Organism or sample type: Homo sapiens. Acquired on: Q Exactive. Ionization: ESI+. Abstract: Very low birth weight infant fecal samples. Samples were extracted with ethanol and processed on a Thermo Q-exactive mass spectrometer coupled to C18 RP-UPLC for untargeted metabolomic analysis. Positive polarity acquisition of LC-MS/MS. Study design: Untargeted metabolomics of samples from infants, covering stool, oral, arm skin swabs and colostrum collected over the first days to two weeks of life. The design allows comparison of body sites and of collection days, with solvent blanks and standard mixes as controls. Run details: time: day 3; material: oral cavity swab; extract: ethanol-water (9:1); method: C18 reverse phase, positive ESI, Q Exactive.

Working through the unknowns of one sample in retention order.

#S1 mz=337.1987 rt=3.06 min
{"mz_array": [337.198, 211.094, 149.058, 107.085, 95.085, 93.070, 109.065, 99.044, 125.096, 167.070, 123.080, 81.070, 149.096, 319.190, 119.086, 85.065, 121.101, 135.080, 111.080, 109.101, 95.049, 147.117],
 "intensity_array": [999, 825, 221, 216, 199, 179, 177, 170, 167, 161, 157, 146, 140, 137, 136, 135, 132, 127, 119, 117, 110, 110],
 "annotation": ["C19H29O5+ (precursor)", "", "", "C8H11+", "C7H11+", "C7H9+", "C7H9O+", "C5H7O2+", "", "C9H11O3+ (loss of C10H18O2)", "", "C6H9+", "", "C19H27O4+ (loss of H2O)", "C9H11+", "C5H9O+", "", "", "C7H11O+", "C8H13+", "C6H7O+", "C11H15+ (loss of C8H14O5)"]}
Ion formula probably C19H29O5+. A better scan would help confirm this.

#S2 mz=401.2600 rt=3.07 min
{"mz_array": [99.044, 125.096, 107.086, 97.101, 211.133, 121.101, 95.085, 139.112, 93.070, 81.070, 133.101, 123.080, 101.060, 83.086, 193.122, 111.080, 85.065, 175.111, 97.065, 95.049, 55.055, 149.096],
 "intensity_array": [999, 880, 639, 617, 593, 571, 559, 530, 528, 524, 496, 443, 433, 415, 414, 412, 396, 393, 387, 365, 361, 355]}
Small ions: 107.086 C8H11+, 97.101 C7H13+, 95.085 C7H11+, 93.070 C7H9+, 83.086 C6H11+, 81.070 C6H9+, 55.055 C4H7+.

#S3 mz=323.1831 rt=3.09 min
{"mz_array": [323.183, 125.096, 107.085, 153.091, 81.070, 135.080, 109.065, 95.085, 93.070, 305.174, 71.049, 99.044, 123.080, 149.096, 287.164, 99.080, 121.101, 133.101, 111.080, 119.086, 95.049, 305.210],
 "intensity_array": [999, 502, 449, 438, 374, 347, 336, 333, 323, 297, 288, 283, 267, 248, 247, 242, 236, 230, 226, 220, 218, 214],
 "annotation": ["C18H27O5+ (precursor)", "", "C8H11+", "C9H13O2+ (loss of C9H14O3)", "C6H9+", "", "C7H9O+", "C7H11+", "C7H9+", "C18H25O4+ (loss of H2O)", "C4H7O+", "C5H7O2+", "", "", "C18H23O3+ (loss of 2 H2O)", "C6H11O+", "", "", "C7H11O+", "C9H11+", "C6H7O+", ""]}
Ion formula C18H27O5+; adduct and structure open. A better scan would help confirm this.

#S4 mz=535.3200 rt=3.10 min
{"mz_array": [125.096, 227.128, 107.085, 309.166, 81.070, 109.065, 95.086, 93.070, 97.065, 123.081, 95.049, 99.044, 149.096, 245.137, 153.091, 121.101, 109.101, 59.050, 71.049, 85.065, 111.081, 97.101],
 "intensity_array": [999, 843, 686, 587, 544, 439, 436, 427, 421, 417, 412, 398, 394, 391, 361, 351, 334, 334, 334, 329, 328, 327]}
Small ions: 109.101 C8H13+, 107.085 C8H11+, 97.101 C7H13+, 95.086 C7H11+, 93.070 C7H9+, 81.070 C6H9+, 59.050 C3H7O+.

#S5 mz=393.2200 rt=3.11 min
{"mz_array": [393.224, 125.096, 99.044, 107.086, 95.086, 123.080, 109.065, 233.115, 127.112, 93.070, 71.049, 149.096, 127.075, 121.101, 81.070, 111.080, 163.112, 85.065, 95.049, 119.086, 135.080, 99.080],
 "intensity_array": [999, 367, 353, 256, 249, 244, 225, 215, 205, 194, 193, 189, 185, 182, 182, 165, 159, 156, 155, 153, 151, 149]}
Small ions: 119.086 C9H11+, 107.086 C8H11+, 95.086 C7H11+, 93.070 C7H9+, 81.070 C6H9+.

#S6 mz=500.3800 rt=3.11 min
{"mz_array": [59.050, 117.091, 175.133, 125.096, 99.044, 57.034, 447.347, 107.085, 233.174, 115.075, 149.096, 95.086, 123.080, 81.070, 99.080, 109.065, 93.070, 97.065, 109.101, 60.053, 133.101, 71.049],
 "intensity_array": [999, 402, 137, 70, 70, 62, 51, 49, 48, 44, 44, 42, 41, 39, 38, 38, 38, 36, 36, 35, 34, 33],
 "annotation": ["C3H7O+", "C6H13O2+", "C9H19O3+", "", "C5H7O2+", "C3H5O+", "", "C8H11+", "C12H25O4+", "C6H11O2+", "", "C7H11+", "", "", "", "", "", "", "", "", "", ""]}
[M+NH4]+ of C24H50O9; best candidate, uncertain: PPG (8), CC(O)COC(C)COC(C)COC(C)COC(C)COC(C)COC(C)COC(C)CO.
Chance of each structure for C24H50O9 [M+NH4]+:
  0.59 PPG (8), CC(O)COC(C)COC(C)COC(C)COC(C)COC(C)COC(C)COC(C)CO
  0.08 CC(O)COC(C)COC(C)COC(C)COCC(C)OCC(C)OCC(C)OCC(C)O
  0.33 none of these

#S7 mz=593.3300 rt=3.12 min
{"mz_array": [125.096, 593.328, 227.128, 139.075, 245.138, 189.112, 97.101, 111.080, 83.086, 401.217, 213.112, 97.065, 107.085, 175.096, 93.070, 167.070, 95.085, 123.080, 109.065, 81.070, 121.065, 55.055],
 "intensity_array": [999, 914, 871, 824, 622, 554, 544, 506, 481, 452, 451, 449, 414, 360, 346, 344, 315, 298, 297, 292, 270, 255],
 "annotation": ["", "C30H50NaO10+ (precursor)", "C12H19O4+", "C8H11O2+", "", "C9H17O4+", "C7H13+", "C7H11O+", "C6H11+", "", "C11H17O4+", "C6H9O+", "C8H11+", "C8H15O4+", "C7H9+", "C9H11O3+", "C7H11+", "", "C7H9O+", "C6H9+", "C8H9O+", "C4H7+"]}
Likely formula C30H50O10 ([M+Na]+, ion C30H50NaO10+). This ion alone may not settle the call.

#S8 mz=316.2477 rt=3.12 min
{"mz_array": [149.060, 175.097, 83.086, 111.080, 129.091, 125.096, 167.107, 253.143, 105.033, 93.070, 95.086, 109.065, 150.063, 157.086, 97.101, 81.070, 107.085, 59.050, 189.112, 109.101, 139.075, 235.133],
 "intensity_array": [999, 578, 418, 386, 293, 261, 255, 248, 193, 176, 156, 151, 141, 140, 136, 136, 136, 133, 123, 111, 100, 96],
 "annotation": ["C9H9O2+ (loss of C8H25NO2)", "C8H15O4+ (loss of C9H19N)", "C6H11+", "C7H11O+", "C7H13O2+ (loss of C10H21NO2)", "", "C10H15O2+ (loss of C7H19NO2)", "", "C7H5O+", "C7H9+", "C7H11+", "C7H9O+", "", "C8H13O3+ (loss of C9H21NO)", "C7H13+", "C6H9+", "C8H11+", "C3H7O+", "C9H17O4+ (loss of C8H17N)", "C8H13+", "C8H11O2+ (loss of C9H23NO2)", ""]}
Ion formula C17H34NO4+; adduct and structure open. A better scan would help confirm this.

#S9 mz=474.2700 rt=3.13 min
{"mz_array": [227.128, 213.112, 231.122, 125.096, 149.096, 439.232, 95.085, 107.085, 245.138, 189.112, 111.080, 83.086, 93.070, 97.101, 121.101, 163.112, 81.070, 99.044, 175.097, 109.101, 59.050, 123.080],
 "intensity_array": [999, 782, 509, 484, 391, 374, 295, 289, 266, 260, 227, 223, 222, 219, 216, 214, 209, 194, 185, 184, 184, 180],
 "annotation": ["C12H19O4+", "C11H17O4+", "C11H19O5+", "", "", "C23H35O8+ (loss of H2O + NH3)", "C7H11+", "C8H11+", "C12H21O5+", "C9H17O4+", "C7H11O+", "C6H11+", "C7H9+", "C7H13+", "", "C11H15O+", "C6H9+", "C5H7O2+", "C8H15O4+", "C8H13+", "C3H7O+", ""]}
Ion formula probably C23H40NO9+. This ion alone may not settle the call.

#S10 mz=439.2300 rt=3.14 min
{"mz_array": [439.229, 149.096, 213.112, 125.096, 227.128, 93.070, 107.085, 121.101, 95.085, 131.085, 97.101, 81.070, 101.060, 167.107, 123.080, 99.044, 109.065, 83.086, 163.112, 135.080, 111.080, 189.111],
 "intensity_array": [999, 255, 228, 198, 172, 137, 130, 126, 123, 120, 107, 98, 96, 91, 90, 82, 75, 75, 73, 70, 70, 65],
 "annotation": ["C21H36NaO8+ (precursor)", "", "C11H17O4+", "", "C12H19O4+", "C7H9+", "C8H11+", "", "C7H11+", "C10H11+", "C7H13+", "C6H9+", "C5H9O2+", "C10H15O2+", "", "C5H7O2+", "C7H9O+", "C6H11+", "C11H15O+", "", "C7H11O+", "C9H17O4+"]}
Likely formula C21H36O8 ([M+Na]+, ion C21H36NaO8+). A better scan would help confirm this.

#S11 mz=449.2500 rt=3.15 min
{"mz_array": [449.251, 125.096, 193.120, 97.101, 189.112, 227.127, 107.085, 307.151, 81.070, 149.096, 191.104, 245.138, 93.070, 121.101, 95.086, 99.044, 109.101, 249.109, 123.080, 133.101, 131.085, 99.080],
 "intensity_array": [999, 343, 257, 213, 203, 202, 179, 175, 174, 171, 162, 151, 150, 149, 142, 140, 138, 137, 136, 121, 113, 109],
 "annotation": ["C23H38NaO7+ (precursor)", "", "C10H18NaO2+", "C7H13+", "C9H17O4+", "", "C8H11+", "C15H24NaO5+ (loss of C8H14O2)", "C6H9+", "", "C10H16NaO2+", "", "C7H9+", "", "C7H11+", "C5H7O2+", "C8H13+", "C12H18NaO4+", "", "", "C10H11+", "C6H11O+"]}
Likely formula C23H38O7 ([M+Na]+, ion C23H38NaO7+). A better scan would help confirm this.

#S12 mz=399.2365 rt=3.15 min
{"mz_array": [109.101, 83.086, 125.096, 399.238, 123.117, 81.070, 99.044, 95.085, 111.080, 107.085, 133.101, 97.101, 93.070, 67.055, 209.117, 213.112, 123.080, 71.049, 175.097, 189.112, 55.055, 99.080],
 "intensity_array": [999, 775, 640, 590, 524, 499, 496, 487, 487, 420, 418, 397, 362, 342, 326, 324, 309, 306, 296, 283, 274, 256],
 "annotation": ["C8H13+", "C6H11+", "", "C21H35O7+ (precursor)", "C9H15+", "C6H9+", "C5H7O2+", "C7H11+", "C7H11O+", "C8H11+", "", "C7H13+", "C7H9+", "C5H7+", "C12H17O3+ (loss of C9H18O4)", "C11H17O4+ (loss of C10H18O3)", "", "C4H7O+", "C8H15O4+", "C9H17O4+", "C4H7+", "C6H11O+"]}
Ion formula probably C21H35O7+.

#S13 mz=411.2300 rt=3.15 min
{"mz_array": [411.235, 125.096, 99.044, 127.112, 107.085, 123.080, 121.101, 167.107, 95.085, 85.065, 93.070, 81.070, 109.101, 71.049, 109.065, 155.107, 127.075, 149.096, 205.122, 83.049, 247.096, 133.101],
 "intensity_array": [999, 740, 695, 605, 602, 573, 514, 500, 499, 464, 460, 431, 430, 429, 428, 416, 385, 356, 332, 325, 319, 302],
 "annotation": ["C21H35N2O4S+ (precursor)", "", "C5H7O2+", "C8H15O+", "C8H11+", "", "", "C10H15O2+", "C7H11+", "C5H9O+", "C7H9+", "C6H9+", "C8H13+", "C4H7O+", "C7H9O+", "C9H15O2+", "C7H11O2+", "", "C13H17O2+", "C5H7O+", "C14H15O4+ (loss of C7H20N2S)", ""]}
Ion formula probably C21H35N2O4S+. This ion alone may not settle the call.

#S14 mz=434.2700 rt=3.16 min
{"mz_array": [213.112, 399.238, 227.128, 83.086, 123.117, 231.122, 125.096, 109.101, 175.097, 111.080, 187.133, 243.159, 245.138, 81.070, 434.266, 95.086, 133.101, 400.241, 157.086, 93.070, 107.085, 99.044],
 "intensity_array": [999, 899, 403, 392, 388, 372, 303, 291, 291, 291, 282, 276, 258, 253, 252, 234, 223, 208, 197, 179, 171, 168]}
Small ions: 123.117 C9H15+, 109.101 C8H13+, 107.085 C8H11+, 95.086 C7H11+, 93.070 C7H9+, 83.086 C6H11+, 81.070 C6H9+.

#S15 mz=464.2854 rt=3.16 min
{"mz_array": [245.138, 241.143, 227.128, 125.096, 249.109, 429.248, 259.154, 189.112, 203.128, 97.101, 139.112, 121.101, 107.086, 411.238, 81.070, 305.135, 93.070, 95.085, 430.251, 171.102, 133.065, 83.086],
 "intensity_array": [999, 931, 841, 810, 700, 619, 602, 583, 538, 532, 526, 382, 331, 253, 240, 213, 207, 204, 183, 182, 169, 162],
 "annotation": ["C12H21O5+", "C13H21O4+", "C12H19O4+", "", "", "C22H37O8+ (loss of H2O + NH3)", "C13H23O5+", "C9H17O4+", "C10H19O4+", "C7H13+", "C9H15O+", "", "C8H11+", "C22H35O7+ (loss of 2 H2O + NH3)", "C6H9+", "", "C7H9+", "C7H11+", "", "C9H15O3+", "C9H9O+", "C6H11+"]}
Ion formula probably C22H42NO9+.
